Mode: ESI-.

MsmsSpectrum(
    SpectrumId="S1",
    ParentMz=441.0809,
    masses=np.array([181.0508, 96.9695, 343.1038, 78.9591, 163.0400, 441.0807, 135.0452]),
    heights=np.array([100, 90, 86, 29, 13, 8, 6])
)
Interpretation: Ion formula probably C15H22O13P-. (p = 0.59). Collision energy 27.5.
Peaks:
  78.9591 O3P-
  96.9695 H2O4P-
  135.0452 C8H7O2-
  163.0400 C9H7O3-
  181.0508 C9H9O4-
  343.1038 C15H19O9-
  441.0807 C15H22O13P- (precursor)

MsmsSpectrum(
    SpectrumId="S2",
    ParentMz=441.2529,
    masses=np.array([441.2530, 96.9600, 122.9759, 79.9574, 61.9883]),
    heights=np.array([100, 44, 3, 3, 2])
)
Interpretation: [M-H]- of C20H42O8S; a weak lead is CCCCCCCCCCCCOCCOCCOCCOCCOS(=O)(=O)O or something close to it. (p = 0.59). Collision energy 27.5.
Structure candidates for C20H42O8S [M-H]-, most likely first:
  CCCCCCCCCCCCOCCOCCOCCOCCOS(=O)(=O)O, p=0.59
  not listed, p=0.41
Peaks:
  96.9600 HO4S-
  122.9759 C2H3O4S-
  441.2530 C20H41O8S- (precursor)

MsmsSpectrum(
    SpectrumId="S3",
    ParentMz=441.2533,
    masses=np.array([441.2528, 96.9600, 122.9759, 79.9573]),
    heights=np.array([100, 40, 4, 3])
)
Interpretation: [M-H]- of C20H42O8S; a weak lead is CCCCCCCCCCCCOCCOCCOCCOCCOS(=O)(=O)O or something close to it. (p = 0.59). Collision energy 27.5.
Structure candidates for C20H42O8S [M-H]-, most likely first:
  CCCCCCCCCCCCOCCOCCOCCOCCOS(=O)(=O)O, p=0.59
  not listed, p=0.41
Peaks:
  96.9600 HO4S-
  122.9759 C2H3O4S-
  441.2528 C20H41O8S- (precursor)

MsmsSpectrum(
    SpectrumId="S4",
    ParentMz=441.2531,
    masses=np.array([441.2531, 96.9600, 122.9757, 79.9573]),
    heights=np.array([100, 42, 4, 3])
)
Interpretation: [M-H]- of C20H42O8S; a weak lead is CCCCCCCCCCCCOCCOCCOCCOCCOS(=O)(=O)O or something close to it. (p = 0.59). Collision energy 27.5.
Structure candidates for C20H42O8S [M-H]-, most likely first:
  CCCCCCCCCCCCOCCOCCOCCOCCOS(=O)(=O)O, p=0.59
  not listed, p=0.41
Peaks:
  96.9600 HO4S-
  122.9757 C2H3O4S-
  441.2531 C20H41O8S- (precursor)

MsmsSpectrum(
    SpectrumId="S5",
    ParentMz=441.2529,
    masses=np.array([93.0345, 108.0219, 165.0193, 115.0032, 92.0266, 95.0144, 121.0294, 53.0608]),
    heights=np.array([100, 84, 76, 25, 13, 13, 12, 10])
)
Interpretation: Small ions: 115.0032 C4H3O4-, 95.0144 C5H3O2-, 93.0345 C6H5O-. Often a marker: 93.0345 (phenolate); isomers are possible. Formula candidates: C20H43O6P2- 0.17; C20H41O8S- 0.11. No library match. Collision energy 27.5.

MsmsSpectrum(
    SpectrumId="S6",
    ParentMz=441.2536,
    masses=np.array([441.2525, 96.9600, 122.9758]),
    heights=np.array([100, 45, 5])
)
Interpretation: [M-H]- of C20H42O8S; a weak lead is CCCCCCCCCCCCOCCOCCOCCOCCOS(=O)(=O)O or something close to it. (p = 0.58). Collision energy 27.5.
Structure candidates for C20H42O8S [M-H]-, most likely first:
  CCCCCCCCCCCCOCCOCCOCCOCCOS(=O)(=O)O, p=0.58
  not listed, p=0.42
Peaks:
  96.9600 HO4S-
  122.9758 C2H3O4S-
  441.2525 C20H41O8S- (precursor)

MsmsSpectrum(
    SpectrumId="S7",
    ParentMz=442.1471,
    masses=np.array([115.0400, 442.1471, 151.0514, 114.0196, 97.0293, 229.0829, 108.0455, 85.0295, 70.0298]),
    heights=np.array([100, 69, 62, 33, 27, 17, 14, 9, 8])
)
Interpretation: Formula candidates: C18H24N3O10- 0.74; C19H28N3O5S2- 0.18. If right, neutral C18H25N3O10, [M-H]-. Under C18H24N3O10-: main product ions: 229.0829 C9H13N2O5-, 151.0514 C7H7N2O2-, 115.0400 C5H7O3-, 114.0196 C4H4NO3-, 108.0455 C6H6NO-, 97.0293 C5H5O2-, 85.0295 C4H5O2-, 70.0298 C3H4NO-. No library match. Collision energy 27.5.

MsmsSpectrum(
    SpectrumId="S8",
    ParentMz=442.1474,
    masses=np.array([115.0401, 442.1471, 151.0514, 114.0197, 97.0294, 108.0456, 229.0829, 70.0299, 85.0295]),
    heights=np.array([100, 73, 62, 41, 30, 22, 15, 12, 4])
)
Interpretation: Small ions: 115.0401 C5H7O3-, 114.0197 C4H4NO3-, 108.0456 C6H6NO-, 97.0294 C5H5O2-, 70.0299 C3H4NO-. Formula candidates: C18H24N3O10- 0.44. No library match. Collision energy 27.5.

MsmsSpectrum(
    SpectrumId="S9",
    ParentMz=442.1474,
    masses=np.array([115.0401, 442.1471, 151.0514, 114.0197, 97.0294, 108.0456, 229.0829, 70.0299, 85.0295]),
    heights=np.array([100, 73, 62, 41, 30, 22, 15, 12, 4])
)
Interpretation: Small ions: 115.0401 C5H7O3-, 114.0197 C4H4NO3-, 108.0456 C6H6NO-, 97.0294 C5H5O2-, 70.0299 C3H4NO-. Formula candidates: C18H24N3O10- 0.44. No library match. Collision energy 27.5.

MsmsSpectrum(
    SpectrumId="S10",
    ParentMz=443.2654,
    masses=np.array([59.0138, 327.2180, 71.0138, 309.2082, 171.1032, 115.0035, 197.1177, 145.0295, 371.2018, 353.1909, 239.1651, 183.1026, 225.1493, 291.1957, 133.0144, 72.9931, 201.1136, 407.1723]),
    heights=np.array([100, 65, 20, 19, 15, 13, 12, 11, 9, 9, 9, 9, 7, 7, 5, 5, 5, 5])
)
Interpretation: Ion formula probably C23H39O8-. (p = 0.81). Collision energy 27.5.
Peaks:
  59.0138 C2H3O2-
  71.0138 C3H3O2-
  72.9931 C2HO3-
  115.0035 C4H3O4-
  133.0144 C4H5O5-
  145.0295 C9H5O2-
  171.1032 C9H15O3-
  183.1026 C10H15O3-
  197.1177 C11H17O3-
  201.1136 C10H17O4-
  225.1493 C13H21O3-
  239.1651 C14H23O3-
  291.1957 C18H27O3-
  309.2082 C18H29O4-
  327.2180 C18H31O5-

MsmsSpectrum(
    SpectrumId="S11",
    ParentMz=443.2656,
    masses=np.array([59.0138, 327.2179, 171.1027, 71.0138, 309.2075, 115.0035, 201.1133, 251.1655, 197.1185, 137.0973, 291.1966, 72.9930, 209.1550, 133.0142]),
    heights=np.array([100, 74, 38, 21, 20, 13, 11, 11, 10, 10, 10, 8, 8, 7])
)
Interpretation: Ion formula probably C23H39O8-. (p = 0.81). Collision energy 27.5.
Peaks:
  59.0138 C2H3O2-
  71.0138 C3H3O2-
  72.9930 C2HO3-
  115.0035 C4H3O4-
  133.0142 C4H5O5-
  137.0973 C9H13O-
  171.1027 C9H15O3-
  197.1185 C11H17O3-
  201.1133 C10H17O4-
  209.1550 C13H21O2-
  251.1655 C15H23O3-
  291.1966 C18H27O3-
  309.2075 C18H29O4-
  327.2179 C18H31O5-

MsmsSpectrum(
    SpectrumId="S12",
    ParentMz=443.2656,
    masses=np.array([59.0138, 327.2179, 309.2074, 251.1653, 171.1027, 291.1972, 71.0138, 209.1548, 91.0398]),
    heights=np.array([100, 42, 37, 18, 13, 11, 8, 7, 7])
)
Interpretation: Ion formula probably C23H39O8-. (p = 0.81). Collision energy 27.5.
Peaks:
  59.0138 C2H3O2-
  71.0138 C3H3O2-
  91.0398 C3H7O3-
  171.1027 C9H15O3-
  209.1548 C13H21O2-
  251.1653 C15H23O3-
  291.1972 C18H27O3-
  309.2074 C18H29O4-
  327.2179 C18H31O5-

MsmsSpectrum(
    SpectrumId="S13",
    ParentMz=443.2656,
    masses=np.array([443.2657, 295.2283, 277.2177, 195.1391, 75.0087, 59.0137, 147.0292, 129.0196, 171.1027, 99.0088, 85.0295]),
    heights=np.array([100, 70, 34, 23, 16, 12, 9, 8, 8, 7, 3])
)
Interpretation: Ion formula probably C23H39O8-. (p = 0.64). Collision energy 27.5.
Peaks:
  59.0137 C2H3O2-
  75.0087 C2H3O3-
  85.0295 C4H5O2-
  99.0088 C4H3O3-
  129.0196 C5H5O4-
  147.0292 C5H7O5-
  171.1027 C9H15O3-
  195.1391 C12H19O2-
  277.2177 C18H29O2-
  295.2283 C18H31O3-
  443.2657 C23H39O8- (precursor)

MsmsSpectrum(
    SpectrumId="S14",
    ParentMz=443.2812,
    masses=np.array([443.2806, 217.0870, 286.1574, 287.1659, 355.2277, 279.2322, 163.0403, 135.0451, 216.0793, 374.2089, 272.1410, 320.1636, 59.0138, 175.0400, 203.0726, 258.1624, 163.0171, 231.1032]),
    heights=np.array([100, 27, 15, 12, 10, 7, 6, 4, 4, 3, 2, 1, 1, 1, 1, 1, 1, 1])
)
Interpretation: Likely formula C27H40O5 ([M-H]-, ion C27H39O5-). (p = 0.76). Collision energy 27.5.
Peaks:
  59.0138 C2H3O2-
  135.0451 C8H7O2-
  163.0403 C9H7O3-
  175.0400 C10H7O3-
  216.0793 C13H12O3-•
  217.0870 C13H13O3-
  231.1032 C14H15O3-
  279.2322 C18H31O2-
  286.1574 C18H22O3-•
  287.1659 C18H23O3-
  355.2277 C23H31O3-
  374.2089 C22H30O5-•
  443.2806 C27H39O5- (precursor)

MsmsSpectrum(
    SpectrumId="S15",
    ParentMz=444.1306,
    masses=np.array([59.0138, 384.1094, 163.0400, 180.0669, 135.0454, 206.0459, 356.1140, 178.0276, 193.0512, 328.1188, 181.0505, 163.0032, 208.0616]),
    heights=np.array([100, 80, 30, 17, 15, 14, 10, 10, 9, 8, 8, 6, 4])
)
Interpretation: Ion formula probably C22H22NO9-. (p = 0.83). Collision energy 27.5.
Peaks:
  59.0138 C2H3O2-
  135.0454 C8H7O2-
  163.0400 C9H7O3-
  180.0669 C9H10NO3-
  181.0505 C9H9O4-
  193.0512 C10H9O4-
  206.0459 C10H8NO4-
  208.0616 C10H10NO4-
  328.1188 C18H18NO5-
  356.1140 C19H18NO6-
  384.1094 C20H18NO7-

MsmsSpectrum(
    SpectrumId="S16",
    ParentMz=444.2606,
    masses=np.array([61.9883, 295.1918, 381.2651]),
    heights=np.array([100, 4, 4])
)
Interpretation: Ion formula probably C22H38NO8-. (p = 0.61). Collision energy 27.5.
Peaks:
  295.1918 C17H27O4-

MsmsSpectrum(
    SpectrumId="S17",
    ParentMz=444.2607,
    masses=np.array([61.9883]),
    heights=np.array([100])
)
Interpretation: Ion formula probably C22H38NO8-. (p = 0.52). Collision energy 27.5.

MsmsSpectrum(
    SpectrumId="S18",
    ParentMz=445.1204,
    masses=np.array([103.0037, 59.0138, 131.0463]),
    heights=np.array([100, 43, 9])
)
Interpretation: Small ions: 103.0037 C3H3O4-, 59.0138 C2H3O2-. Formula candidates: C28H17N2O4- 0.20. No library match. Collision energy 27.5.

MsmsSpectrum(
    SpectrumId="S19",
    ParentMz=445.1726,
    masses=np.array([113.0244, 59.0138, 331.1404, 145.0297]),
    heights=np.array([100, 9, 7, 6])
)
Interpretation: Ion formula probably C20H29O11-. (p = 0.67). Collision energy 27.5.
Peaks:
  59.0138 C2H3O2-
  113.0244 C5H5O3-
  145.0297 C9H5O2-
  331.1404 C15H23O8-

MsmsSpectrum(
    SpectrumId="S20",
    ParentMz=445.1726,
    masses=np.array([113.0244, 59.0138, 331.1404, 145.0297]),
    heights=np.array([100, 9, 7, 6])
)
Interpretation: Ion formula probably C20H29O11-. (p = 0.67). Collision energy 27.5.
Peaks:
  59.0138 C2H3O2-
  113.0244 C5H5O3-
  145.0297 C9H5O2-
  331.1404 C15H23O8-

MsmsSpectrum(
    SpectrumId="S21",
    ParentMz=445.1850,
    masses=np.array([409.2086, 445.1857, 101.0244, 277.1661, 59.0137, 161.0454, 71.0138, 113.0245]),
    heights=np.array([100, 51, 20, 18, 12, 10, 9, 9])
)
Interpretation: Mass differences fit HCl to 409.2086. Small ions: 113.0245 C5H5O3-, 101.0244 C4H5O3-, 71.0138 C3H3O2-, 59.0137 C2H3O2-. No formula scored well. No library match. Collision energy 27.5.

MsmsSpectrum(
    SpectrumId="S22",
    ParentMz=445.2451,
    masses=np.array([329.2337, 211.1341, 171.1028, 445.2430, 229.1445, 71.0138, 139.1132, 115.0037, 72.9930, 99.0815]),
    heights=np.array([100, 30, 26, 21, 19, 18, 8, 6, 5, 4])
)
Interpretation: Formula candidates: C22H37O9- 0.59; C23H33N4O5- 0.33. If right, neutral C22H38O9, [M-H]-. Under C22H37O9-: fragment formulas: 329.2337 C18H33O5-, 229.1445 C12H21O4-, 211.1341 C12H19O3-, 171.1028 C9H15O3-, 139.1132 C9H15O-, 115.0037 C4H3O4-, 99.0815 C6H11O-, 72.9930 C2HO3-, 71.0138 C3H3O2-. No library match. Collision energy 27.5.

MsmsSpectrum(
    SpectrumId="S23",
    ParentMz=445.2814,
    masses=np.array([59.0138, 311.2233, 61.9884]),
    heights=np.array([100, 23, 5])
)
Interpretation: Ion formula probably C23H41O8-. (p = 0.73). Collision energy 27.5.
Peaks:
  59.0138 C2H3O2-
  311.2233 C18H31O4-

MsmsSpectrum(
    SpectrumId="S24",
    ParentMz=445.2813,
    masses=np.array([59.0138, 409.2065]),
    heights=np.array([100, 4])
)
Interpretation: Ion formula probably C23H41O8-. (p = 0.61). Collision energy 27.5.
Peaks:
  59.0138 C2H3O2-

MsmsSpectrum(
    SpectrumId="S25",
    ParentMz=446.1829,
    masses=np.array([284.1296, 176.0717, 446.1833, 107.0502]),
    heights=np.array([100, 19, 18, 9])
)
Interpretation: Likely formula C23H29NO8 ([M-H]-, ion C23H28NO8-). (p = 0.82). Collision energy 27.5.
Peaks:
  107.0502 C7H7O-
  176.0717 C10H10NO2-
  284.1296 C17H18NO3-
  446.1833 C23H28NO8- (precursor)

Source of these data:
Study organism: Coptis chinensis
Acquired on: Q Exactive
Project: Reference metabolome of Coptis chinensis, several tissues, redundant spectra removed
